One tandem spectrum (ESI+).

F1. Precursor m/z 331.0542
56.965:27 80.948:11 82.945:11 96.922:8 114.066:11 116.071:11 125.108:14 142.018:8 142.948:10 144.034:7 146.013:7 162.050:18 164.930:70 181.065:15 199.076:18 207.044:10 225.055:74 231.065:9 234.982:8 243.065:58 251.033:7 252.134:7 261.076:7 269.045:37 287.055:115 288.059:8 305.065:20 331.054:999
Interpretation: Best ion formula, uncertain: C10H16KN2O8+. This ion alone may not settle the call. Retention time: 19 s.

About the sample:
Species: Homo sapiens
MS platform: Q Exactive
Study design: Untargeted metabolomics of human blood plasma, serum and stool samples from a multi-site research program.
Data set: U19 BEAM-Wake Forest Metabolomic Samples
Keywords: Serum, Plasma, Fecal
Accession: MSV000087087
